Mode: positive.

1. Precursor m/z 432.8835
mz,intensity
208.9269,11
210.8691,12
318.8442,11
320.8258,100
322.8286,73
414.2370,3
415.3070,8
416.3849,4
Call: Likely inorganic or metal-containing ion. A better scan would help confirm this. Eluted at 37.5 min.

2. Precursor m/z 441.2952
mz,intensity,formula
95.0850,2,C7H11+
101.0591,3,C5H9O2+
111.0437,5,C6H7O2+
128.9532,3,
129.0558,2,
142.9060,2,
144.8413,2,
166.9057,2,
171.0048,4,
187.7916,1,
213.8102,2,
257.0875,1,
276.3204,2,
301.1402,3,C16H22NaO4+ (C10H20 lost)
315.1560,12,C17H24NaO4+ (C9H18 lost)
329.1703,3,C18H26NaO4+ (C8H16 lost)
433.4764,2,
441.2971,100,C26H42NaO4+ (precursor)
Call: Likely formula C26H42O4 ([M+Na]+, ion C26H42NaO4+). Likely class: Benzene and substituted derivatives. Another ion of the same compound would help confirm this. Eluted at 37.7 min.

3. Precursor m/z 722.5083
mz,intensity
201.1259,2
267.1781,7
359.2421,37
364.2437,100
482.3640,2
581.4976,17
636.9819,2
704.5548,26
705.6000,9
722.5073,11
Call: Tentative composition C41H73NO7P+. Eluted at 40.7 min.

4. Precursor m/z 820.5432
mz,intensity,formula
146.9812,14,C2H5NaO4P+
184.0727,9,
325.2127,6,
407.2753,6,C22H40NaO5+
505.2304,3,
619.4664,2,
637.4781,100,
761.4707,21,C41H71NaO9P+ (C3H9N lost)
Call: Tentatively the lipid PC 36:4;O (C44H80NO9P, [M+Na]+). Another ion of the same compound would help confirm this. Eluted at 42.2 min.

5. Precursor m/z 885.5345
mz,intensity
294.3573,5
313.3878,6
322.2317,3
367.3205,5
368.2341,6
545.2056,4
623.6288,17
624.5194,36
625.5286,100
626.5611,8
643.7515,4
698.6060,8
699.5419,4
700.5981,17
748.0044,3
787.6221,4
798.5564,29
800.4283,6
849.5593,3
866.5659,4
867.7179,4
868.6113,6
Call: Probably PI 38:6, C47H79O13P, as [M+H]+. What was isolated is the M+2 isotope of that ion. Eluted at 43.1 min.

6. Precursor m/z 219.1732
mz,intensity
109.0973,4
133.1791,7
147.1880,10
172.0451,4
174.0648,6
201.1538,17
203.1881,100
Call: Tentative composition C15H23O+. Some main peaks are unassigned, so the spectrum may be mixed. Eluted at 43.7 min.

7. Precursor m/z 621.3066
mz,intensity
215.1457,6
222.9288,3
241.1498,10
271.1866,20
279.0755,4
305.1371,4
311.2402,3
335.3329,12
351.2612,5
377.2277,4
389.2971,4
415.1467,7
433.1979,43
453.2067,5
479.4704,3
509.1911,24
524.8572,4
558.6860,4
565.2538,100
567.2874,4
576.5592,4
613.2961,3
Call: Composition C33H51O7P2+; not identified further. A better scan would help confirm this. Eluted at 43.9 min.

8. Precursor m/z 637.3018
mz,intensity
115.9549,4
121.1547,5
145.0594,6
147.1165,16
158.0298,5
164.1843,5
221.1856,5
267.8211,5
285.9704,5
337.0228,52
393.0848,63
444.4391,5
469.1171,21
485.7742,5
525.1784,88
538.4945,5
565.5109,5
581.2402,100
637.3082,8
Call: Precursor loses C4H8 to 581.2402. Low-mass fragments fit 147.1165 C11H15+. No formula scored well. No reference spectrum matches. Eluted at 43.9 min.

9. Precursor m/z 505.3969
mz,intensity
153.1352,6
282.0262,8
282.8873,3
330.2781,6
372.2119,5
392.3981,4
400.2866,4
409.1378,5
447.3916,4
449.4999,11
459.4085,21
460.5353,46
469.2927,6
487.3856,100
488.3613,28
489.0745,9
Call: Tentative composition C30H53N2O4+. Eluted at 45.3 min.

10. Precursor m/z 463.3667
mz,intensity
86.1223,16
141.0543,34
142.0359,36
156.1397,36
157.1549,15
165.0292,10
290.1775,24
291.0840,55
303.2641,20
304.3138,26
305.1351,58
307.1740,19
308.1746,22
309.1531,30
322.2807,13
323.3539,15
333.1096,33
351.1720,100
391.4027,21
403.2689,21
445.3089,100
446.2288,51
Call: Low-mass fragments fit 141.0543 C7H9O3+. No formula scored well. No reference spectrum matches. Eluted at 47.2 min.

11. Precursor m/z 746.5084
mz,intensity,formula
91.0540,32,C7H7+
93.0696,23,C7H9+
95.0853,14,C7H11+
105.0696,17,C8H9+
117.0695,25,C9H9+
119.0852,24,C9H11+
129.0542,12,C6H9O3+
129.0694,21,C10H9+
131.0851,24,C10H11+
133.1009,11,C10H13+
143.0850,20,C11H11+
145.1007,15,C11H13+
157.1007,15,C12H13+
159.1163,12,C12H15+
169.1006,16,C13H13+
171.1162,12,C13H15+
183.1160,12,C14H15+
184.0727,21,C5H15NO4P+
197.1317,11,C15H17+
266.2834,50,C18H36N+
364.2597,92,C18H39NO4P+
383.2570,100,C25H35O3+
Call: Tentative composition C43H73NO7P+. Eluted at 47.9 min.

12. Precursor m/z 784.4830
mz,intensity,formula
120.9659,26,
145.9976,3,
164.0079,42,C2H8NNaO4P+
184.0729,8,
413.2051,4,C19H35NaO6P+
487.2206,6,C25H37NaO6P+
621.4862,26,
643.4681,100,
661.4783,5,
741.4446,12,C41H67NaO8P+ (C2H5N lost)
Call: Tentative composition C43H72NNaO8P+. Likely class: Glycerophospholipids. Eluted at 48.0 min.

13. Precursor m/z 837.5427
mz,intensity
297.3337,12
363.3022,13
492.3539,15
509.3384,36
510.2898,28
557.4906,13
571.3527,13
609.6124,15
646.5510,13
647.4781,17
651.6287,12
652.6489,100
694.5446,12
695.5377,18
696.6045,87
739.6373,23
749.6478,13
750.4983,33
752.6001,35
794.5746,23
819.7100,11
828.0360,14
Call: Tentative composition C46H79NO10P+. What was isolated is the M+1 isotope of that ion. Eluted at 48.9 min.

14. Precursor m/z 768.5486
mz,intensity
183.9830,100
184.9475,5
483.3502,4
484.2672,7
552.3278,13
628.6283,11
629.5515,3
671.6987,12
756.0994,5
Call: Tentative composition C43H79NO8P+. Some main peaks are unassigned, so the spectrum may be mixed. Eluted at 49.4 min.

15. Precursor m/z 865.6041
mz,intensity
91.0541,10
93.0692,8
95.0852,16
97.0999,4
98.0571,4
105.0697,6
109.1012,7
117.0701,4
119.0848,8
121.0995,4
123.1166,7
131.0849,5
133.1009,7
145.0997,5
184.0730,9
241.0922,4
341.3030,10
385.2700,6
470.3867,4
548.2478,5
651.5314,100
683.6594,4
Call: Low-mass fragments fit 133.1009 C10H13+, 131.0849 C10H11+, 123.1166 C9H15+, 119.0848 C9H11+, 109.1012 C8H13+, 105.0697 C8H9+, 95.0852 C7H11+, 93.0692 C7H9+, 91.0541 C7H7+. No formula scored well. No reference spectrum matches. Eluted at 50.2 min.

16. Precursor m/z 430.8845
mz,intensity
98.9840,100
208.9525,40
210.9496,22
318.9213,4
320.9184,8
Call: Likely inorganic or metal-containing ion. Eluted at 50.8 min.

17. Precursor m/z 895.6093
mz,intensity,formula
91.0540,8,C7H7+
93.0697,6,C7H9+
95.0853,11,C7H11+
97.1010,4,C7H13+
102.0546,52,C4H8NO2+
105.0695,7,C8H9+
107.0851,5,C8H11+
109.1007,6,C8H13+
117.0694,5,C9H9+
119.0852,7,C9H11+
121.1004,3,
123.1164,4,C9H15+
131.0849,9,C10H11+
133.1008,5,C10H13+
145.1008,5,C11H13+
244.0343,4,
267.2675,4,
283.0182,3,
341.3034,10,C21H41O3+
385.2727,5,C25H37O3+
651.5322,100,
758.4333,4,
Call: Tentatively the lipid PS 43:6 (C49H84NO10P, [M+NH4]+). Eluted at 51.0 min.

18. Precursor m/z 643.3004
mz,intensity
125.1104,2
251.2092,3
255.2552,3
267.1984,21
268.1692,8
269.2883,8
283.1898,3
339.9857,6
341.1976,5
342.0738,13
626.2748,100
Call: Precursor loses NH3 to 626.2748. Ranked ion formulas (unconfirmed): C28H48N2NaO13+, score 0.23. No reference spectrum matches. Eluted at 52.4 min.

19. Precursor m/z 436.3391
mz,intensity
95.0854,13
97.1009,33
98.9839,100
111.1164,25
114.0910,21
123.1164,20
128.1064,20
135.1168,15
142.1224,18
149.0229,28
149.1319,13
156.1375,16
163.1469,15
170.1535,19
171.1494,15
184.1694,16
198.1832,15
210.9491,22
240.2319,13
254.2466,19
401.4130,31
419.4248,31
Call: Low-mass fragments fit 171.1494 C9H19N2O+, 170.1535 C10H20NO+, 149.1319 C11H17+, 142.1224 C8H16NO+, 135.1168 C10H15+, 123.1164 C9H15+, 114.0910 C6H12NO+, 111.1164 C8H15+, 97.1009 C7H13+, 95.0854 C7H11+. No formula scored well. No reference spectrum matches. Eluted at 52.5 min.

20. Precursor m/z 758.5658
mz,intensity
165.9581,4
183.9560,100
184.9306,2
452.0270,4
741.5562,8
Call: Tentative composition C42H81NO8P+. A better scan would help confirm this. Eluted at 53.1 min.

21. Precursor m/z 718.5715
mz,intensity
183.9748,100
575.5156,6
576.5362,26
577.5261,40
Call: Tentative composition C40H81NO7P+. A better scan would help confirm this. Some main peaks are unassigned, so the spectrum may be mixed. Eluted at 53.2 min.

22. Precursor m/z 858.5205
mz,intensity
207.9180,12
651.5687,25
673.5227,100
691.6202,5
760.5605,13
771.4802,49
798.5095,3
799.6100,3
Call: Composition C46H78NNaO10P+; not identified further. A better scan would help confirm this. Eluted at 53.7 min.

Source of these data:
Organism or sample type: Mus musculus
Instrument: LTQ Orbitrap Velos
This injection: strain: C57BL/6J; material: brain cortex; method: LC-MS/MS lipidomics, positive mode, C18 150 mm; extract: MPLEx chloroform/methanol, lipid phase; treatment: West Nile virus E218A mutant; time: 1 days
Title: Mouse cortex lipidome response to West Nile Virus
